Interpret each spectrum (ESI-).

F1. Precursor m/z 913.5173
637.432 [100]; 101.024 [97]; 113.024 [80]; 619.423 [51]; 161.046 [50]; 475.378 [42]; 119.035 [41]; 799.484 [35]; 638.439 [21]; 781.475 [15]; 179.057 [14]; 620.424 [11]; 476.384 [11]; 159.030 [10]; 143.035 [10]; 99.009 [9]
Tentative composition C47H77O17-. (p = 0.65).
Peaks:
  799.484: C42H71O14-
  781.475: C42H69O13-
  637.432: C36H61O9-
  619.423: C36H59O8-
  475.378: C30H51O4-
  119.035: C4H7O4-
  113.024: C5H5O3-
  101.024: C4H5O3-
  99.009: C4H3O3-

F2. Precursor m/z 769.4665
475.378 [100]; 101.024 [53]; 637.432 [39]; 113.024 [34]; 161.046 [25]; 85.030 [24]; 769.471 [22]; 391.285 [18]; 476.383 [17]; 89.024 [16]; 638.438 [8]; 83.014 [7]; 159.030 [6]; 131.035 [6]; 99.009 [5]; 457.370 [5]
Tentative composition C41H69O13-. This ion alone may not settle the call. (p = 0.80).
Peaks:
  769.471: C41H69O13- precursor
  637.432: C36H61O9-
  475.378: C30H51O4-
  457.370: C30H49O3-
  391.285: C24H39O4-
  113.024: C5H5O3-
  101.024: C4H5O3-
  99.009: C4H3O3-
  89.024: C3H5O3-
  85.030: C4H5O2-
  83.014: C4H3O2-

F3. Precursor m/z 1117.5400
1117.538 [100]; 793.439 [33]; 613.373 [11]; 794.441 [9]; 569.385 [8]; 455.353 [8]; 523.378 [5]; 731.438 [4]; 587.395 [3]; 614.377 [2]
Ion C54H85O24-, likely [M-H]- of C54H86O24; structure open. (p = 0.75).
Peaks:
  1117.538: C54H85O24- precursor
  793.439: C42H65O14-
  455.353: C30H47O3-
Structure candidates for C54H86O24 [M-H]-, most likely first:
  0.09 CC1OC(OC2C(OC3CCC4(C)C(CCC5(C)C4CC=C4C6CC(C)(C)CCC6(C(=O)OC6OC(COC7OC(CO)C(O)C(O)C7O)C(O)C(O)C6O)CCC45C)C3(C)CO)OC(C(=O)O)C(O)C2O)C(O)C(O)C1O
  0.08 CC1(C)CCC2(C(=O)OC3OC(COC4OC(CO)C(O)C(O)C4O)C(O)C(O)C3O)CCC3(C)C(=CCC4C5(C)CCC(OC6OC(C(=O)O)C(O)C(O)C6OC6OC(CO)C(O)C(O)C6O)C(C)(C)C5CCC43C)C2C1
  0.07 Calendulaglycoside A, CC1(C)CCC2(C(=O)OC3OC(CO)C(O)C(O)C3O)CCC3(C)C(=CCC4C5(C)CCC(OC6OC(C(=O)O)C(O)C(OC7OC(CO)C(O)C(O)C7O)C6OC6OC(CO)C(O)C(O)C6O)C(C)(C)C5CCC43C)C2C1
  0.03 CC1(C(=O)OC2OC(COC3OC(CO)C(O)C(O)C3O)C(O)C(O)C2O)CCC2(C)CCC3(C)C(=CCC4C5(C)CCC(OC6OC(C(=O)O)C(O)C(O)C6OC6OC(CO)C(O)C(O)C6O)C(C)(C)C5CCC43C)C2C1
  0.73 other

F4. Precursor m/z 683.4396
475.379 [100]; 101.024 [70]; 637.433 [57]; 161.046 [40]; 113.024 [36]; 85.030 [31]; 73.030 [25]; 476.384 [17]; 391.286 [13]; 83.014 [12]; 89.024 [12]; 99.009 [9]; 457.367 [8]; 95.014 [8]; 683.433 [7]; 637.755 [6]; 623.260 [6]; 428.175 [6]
Tentative composition C37H63O11-. (p = 0.78).
Peaks:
  683.433: C37H63O11- precursor
  637.433: C36H61O9- (CH2O2 lost)
  475.379: C30H51O4-
  457.367: C30H49O3-
  391.286: C24H39O4-
  113.024: C5H5O3-
  101.024: C4H5O3-
  99.009: C4H3O3-
  95.014: C5H3O2-
  89.024: C3H5O3-
  85.030: C4H5O2-
  83.014: C4H3O2-
  73.030: C3H5O2-

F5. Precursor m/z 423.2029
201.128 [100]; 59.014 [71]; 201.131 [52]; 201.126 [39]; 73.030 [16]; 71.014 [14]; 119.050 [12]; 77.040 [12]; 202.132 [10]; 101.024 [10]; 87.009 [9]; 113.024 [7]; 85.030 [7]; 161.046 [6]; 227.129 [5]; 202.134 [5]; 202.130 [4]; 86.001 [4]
Tentative composition C22H31O8-. (p = 0.63).
Peaks:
  227.129: C12H19O4-
  201.131: C14H17O-
  201.128: C14H17O-
  119.050: C8H7O-
  113.024: C5H5O3-
  101.024: C4H5O3-
  87.009: C3H3O3-
  85.030: C4H5O2-
  77.040: C6H5-
  73.030: C3H5O2-
  71.014: C3H3O2-
  59.014: C2H3O2-

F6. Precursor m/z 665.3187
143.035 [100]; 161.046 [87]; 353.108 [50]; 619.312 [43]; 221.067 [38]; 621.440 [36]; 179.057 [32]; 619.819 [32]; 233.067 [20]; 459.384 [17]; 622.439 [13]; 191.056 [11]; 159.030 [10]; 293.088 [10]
Tentative composition C34H49O13-. (p = 0.58).
Peaks:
  619.312: C33H47O11- (CH2O2 lost)
  353.108: C13H21O11-
  293.088: C11H17O9-
  233.067: C9H13O7-
  191.056: C7H11O6-

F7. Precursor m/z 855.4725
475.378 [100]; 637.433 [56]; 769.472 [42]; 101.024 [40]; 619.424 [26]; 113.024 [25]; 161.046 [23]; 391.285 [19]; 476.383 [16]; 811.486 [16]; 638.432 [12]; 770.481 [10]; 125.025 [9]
Tentative composition C44H71O16-. (p = 0.80).
Peaks:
  811.486: C43H71O14- (CO2 lost)
  769.472: C41H69O13- (C3H2O3 lost)
  637.433: C36H61O9-
  619.424: C36H59O8-
  475.378: C30H51O4-
  391.285: C24H39O4-
  125.025: C6H5O3-
  113.024: C5H5O3-
  101.024: C4H5O3-

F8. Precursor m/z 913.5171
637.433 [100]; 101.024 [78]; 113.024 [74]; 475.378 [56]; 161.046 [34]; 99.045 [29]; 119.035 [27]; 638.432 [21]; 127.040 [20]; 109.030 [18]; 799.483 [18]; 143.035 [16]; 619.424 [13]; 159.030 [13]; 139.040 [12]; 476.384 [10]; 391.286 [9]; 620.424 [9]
Tentative composition C47H77O17-. (p = 0.65).
Peaks:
  799.483: C42H71O14-
  637.433: C36H61O9-
  619.424: C36H59O8-
  475.378: C30H51O4-
  391.286: C24H39O4-
  139.040: C7H7O3-
  127.040: C6H7O3-
  119.035: C4H7O4-
  113.024: C5H5O3-
  109.030: C6H5O2-
  101.024: C4H5O3-
  99.045: C5H7O2-

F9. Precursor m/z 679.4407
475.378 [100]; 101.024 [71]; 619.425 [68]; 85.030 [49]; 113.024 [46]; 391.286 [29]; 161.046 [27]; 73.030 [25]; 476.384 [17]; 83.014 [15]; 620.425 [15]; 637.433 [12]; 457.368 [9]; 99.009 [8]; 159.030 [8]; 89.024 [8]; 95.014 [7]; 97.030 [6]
Tentative composition C38H63O10-. (p = 0.60).
Peaks:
  637.433: C36H61O9- (C2H2O lost)
  619.425: C36H59O8- (C2H4O2 lost)
  475.378: C30H51O4-
  457.368: C30H49O3-
  391.286: C24H39O4-
  113.024: C5H5O3-
  101.024: C4H5O3-
  99.009: C4H3O3-
  97.030: C5H5O2-
  95.014: C5H3O2-
  89.024: C3H5O3-
  85.030: C4H5O2-
  83.014: C4H3O2-
  73.030: C3H5O2-

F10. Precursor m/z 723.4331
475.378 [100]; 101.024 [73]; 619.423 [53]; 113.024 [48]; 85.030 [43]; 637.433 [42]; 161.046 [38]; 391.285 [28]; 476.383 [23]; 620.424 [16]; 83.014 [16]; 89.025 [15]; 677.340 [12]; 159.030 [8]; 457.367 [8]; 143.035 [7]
Tentative composition C39H63O12-. (p = 0.81).
Peaks:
  637.433: C36H61O9- (C3H2O3 lost)
  619.423: C36H59O8-
  475.378: C30H51O4-
  457.367: C30H49O3-
  391.285: C24H39O4-
  113.024: C5H5O3-
  101.024: C4H5O3-
  89.025: C3H5O3-
  85.030: C4H5O2-
  83.014: C4H3O2-

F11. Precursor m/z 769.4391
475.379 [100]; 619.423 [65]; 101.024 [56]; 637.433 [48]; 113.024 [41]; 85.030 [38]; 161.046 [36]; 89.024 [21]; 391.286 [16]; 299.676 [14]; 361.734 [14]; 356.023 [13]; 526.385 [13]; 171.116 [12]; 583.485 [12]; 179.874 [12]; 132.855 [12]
Tentative composition C40H65O14-. (p = 0.64).
Peaks:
  637.433: C36H61O9-
  619.423: C36H59O8-
  475.379: C30H51O4-
  391.286: C24H39O4-
  171.116: C13H15-
  113.024: C5H5O3-
  101.024: C4H5O3-
  89.024: C3H5O3-
  85.030: C4H5O2-

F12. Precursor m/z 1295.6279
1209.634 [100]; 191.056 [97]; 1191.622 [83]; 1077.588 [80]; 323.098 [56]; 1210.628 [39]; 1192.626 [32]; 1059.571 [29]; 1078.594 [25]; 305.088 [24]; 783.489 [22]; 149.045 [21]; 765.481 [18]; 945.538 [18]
Tentative composition C61H99O29-. (p = 0.51).
Peaks:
  1209.634: C58H97O26- (C3H2O3 lost)
  1191.622: C58H95O25-
  783.489: C42H71O13-
  323.098: C12H19O10-
  305.088: C12H17O9-
  191.056: C7H11O6-

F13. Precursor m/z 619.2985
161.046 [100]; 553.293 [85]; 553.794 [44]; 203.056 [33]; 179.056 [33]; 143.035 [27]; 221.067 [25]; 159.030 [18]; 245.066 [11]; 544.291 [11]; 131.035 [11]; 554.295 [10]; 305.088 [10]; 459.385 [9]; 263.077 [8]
Tentative composition C29H47O14-. (p = 0.65).
Peaks:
  553.293: C25H45O13- (C4H2O lost)
  305.088: C12H17O9-
  263.077: C10H15O8-
  245.066: C10H13O7-
  203.056: C8H11O6-

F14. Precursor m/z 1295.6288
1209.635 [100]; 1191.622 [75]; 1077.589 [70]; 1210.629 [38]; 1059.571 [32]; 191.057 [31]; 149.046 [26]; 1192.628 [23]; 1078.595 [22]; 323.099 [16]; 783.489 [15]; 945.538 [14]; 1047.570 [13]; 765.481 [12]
Tentative composition C61H99O29-. (p = 0.51).
Peaks:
  1209.635: C58H97O26- (C3H2O3 lost)
  1191.622: C58H95O25-
  783.489: C42H71O13-
  323.099: C12H19O10-
  191.057: C7H11O6-

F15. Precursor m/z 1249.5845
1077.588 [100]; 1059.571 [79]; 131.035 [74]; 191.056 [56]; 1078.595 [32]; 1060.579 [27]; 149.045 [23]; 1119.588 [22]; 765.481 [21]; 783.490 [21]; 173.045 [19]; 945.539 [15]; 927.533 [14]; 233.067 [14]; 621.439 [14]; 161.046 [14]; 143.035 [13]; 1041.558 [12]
Tentative composition C59H93O28-. (p = 0.51).
Peaks:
  783.490: C42H71O13-
  233.067: C9H13O7-
  191.056: C7H11O6-
  173.045: C7H9O5-

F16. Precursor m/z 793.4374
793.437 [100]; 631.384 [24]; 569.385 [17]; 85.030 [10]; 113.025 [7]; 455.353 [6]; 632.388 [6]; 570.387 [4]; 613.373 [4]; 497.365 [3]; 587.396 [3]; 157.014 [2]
Ion C42H65O14-, likely [M-H]- of C42H66O14; structure open. (p = 0.78).
Peaks:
  793.437: C42H65O14- precursor
  631.384: C36H55O9-
  613.373: C36H53O8-
  455.353: C30H47O3-
  157.014: C6H5O5-
  113.025: C5H5O3-
  85.030: C4H5O2-
Structure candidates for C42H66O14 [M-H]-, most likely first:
  0.30 Wedelin, CC1(C)CCC2(C(=O)OC3OC(CO)C(O)C(O)C3O)CCC3(C)C(=CCC4C5(C)CCC(OC6OC(C(=O)O)C(O)C(O)C6O)C(C)(C)C5CCC43C)C2C1
  0.10 CC1CCC2(C(=O)OC3OC(CO)C(O)C(O)C3O)CCC3(C)C(=CCC4C5(C)CCC(OC6OC(C(=O)O)C(O)C(O)C6O)C(C)(C)C5CCC43C)C2C1C
  0.04 CC1(C)CCC2(C(=O)O)CCC3(C)C(=CCC4C5(C)CCC(OC6OC(C(=O)OC7OC(CO)C(O)C(O)C7O)C(O)C(O)C6O)C(C)(C)C5CCC43C)C2C1
  0.03 CC1(C)CCC2(C(=O)OC3OC(C(=O)O)C(O)C(O)C3OC3OC(CO)C(O)C(O)C3O)CCC3(C)C(=CCC4C5(C)CCC(O)C(C)(C)C5CCC43C)C2C1
  0.53 other

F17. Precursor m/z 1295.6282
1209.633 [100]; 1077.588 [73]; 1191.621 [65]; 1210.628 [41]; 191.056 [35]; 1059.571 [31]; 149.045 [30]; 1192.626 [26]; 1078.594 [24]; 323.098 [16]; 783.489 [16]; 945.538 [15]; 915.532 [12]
Tentative composition C61H99O29-. (p = 0.51).
Peaks:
  1209.633: C58H97O26- (C3H2O3 lost)
  1191.621: C58H95O25-
  783.489: C42H71O13-
  323.098: C12H19O10-
  191.056: C7H11O6-

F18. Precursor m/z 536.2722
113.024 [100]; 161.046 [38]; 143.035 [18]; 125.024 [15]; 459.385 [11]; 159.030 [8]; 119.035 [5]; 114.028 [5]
Tentative composition C24H42NO12-. (p = 0.51).
Peaks:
  125.024: C6H5O3-
  119.035: C4H7O4-
  113.024: C5H5O3-

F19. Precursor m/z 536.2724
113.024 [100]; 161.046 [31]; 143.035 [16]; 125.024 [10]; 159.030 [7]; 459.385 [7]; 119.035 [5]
Tentative composition C24H42NO12-. (p = 0.51).
Peaks:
  125.024: C6H5O3-
  119.035: C4H7O4-
  113.024: C5H5O3-

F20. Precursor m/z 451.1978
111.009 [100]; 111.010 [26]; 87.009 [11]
Tentative composition C23H31O9-. (p = 0.80).
Peaks:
  111.010: C5H3O3-
  111.009: C5H3O3-
  87.009: C3H3O3-

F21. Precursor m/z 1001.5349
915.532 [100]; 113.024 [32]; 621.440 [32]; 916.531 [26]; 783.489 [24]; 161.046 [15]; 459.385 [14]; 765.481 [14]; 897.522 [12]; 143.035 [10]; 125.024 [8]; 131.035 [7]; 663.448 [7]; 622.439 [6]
Tentative composition C50H81O20-. (p = 0.65).
Peaks:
  915.532: C47H79O17- (C3H2O3 lost)
  897.522: C47H77O16-
  783.489: C42H71O13-
  663.448: C38H63O9-
  621.440: C36H61O8-
  459.385: C30H51O3-
  125.024: C6H5O3-
  113.024: C5H5O3-

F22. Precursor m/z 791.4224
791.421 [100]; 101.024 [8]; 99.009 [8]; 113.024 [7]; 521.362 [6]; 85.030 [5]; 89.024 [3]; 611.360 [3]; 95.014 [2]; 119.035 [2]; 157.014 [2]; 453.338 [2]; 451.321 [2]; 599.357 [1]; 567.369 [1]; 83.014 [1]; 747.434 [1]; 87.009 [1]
Tentative composition C42H63O14-. (p = 0.83).
Peaks:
  791.421: C42H63O14- precursor
  747.434: C41H63O12- (CO2 lost)
  611.360: C36H51O8-
  599.357: C35H51O8-
  521.362: C34H49O4-
  451.321: C30H43O3-
  157.014: C6H5O5-
  119.035: C4H7O4-
  113.024: C5H5O3-
  101.024: C4H5O3-
  99.009: C4H3O3-
  95.014: C5H3O2-
  89.024: C3H5O3-
  87.009: C3H3O3-
  85.030: C4H5O2-
  83.014: C4H3O2-
Structure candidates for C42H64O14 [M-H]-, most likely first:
  0.09 CC12CC(OC1=O)C1(C)CCC3(C)C(=CCC4C5(C)CCC(OC6OC(CO)C(O)C(O)C6OC6OC(C(=O)O)C(O)C(O)C6O)C(C)(C)C5CCC43C)C1C2
  0.04 CC1(C)CCC2(C)CCC3(C)C(=CC(=O)C4C5(C)CCC(OC6OC(C(=O)O)C(O)C(O)C6OC6OC(C(=O)O)C(O)C(O)C6O)C(C)(C)C5CCC43C)C2C1
  0.87 other

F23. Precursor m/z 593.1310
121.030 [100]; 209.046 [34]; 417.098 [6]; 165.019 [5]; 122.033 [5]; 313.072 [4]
Tentative composition C30H25O13-. (p = 0.52).
Peaks:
  417.098: C24H17O7-
  313.072: C17H13O6-
  209.046: C10H9O5-
  165.019: C8H5O4-
  121.030: C7H5O2-

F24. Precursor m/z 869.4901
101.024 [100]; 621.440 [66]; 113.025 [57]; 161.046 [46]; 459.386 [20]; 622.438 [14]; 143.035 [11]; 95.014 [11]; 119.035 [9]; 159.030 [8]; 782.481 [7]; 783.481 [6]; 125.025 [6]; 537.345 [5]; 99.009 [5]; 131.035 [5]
Tentative composition C45H73O16-. (p = 0.58).
Peaks:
  621.440: C36H61O8-
  537.345: C30H49O8-
  459.386: C30H51O3-
  125.025: C6H5O3-
  119.035: C4H7O4-
  113.025: C5H5O3-
  101.024: C4H5O3-
  99.009: C4H3O3-
  95.014: C5H3O2-

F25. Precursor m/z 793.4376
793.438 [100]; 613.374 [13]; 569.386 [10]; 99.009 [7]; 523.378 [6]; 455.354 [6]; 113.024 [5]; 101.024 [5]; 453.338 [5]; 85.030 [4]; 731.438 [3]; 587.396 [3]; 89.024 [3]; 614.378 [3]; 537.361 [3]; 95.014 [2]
Tentative composition C42H65O14-. (p = 0.84).
Peaks:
  793.438: C42H65O14- precursor
  731.438: C41H63O11- (CH2O3 lost)
  613.374: C36H53O8-
  523.378: C34H51O4-
  455.354: C30H47O3-
  113.024: C5H5O3-
  101.024: C4H5O3-
  99.009: C4H3O3-
  95.014: C5H3O2-
  89.024: C3H5O3-
  85.030: C4H5O2-
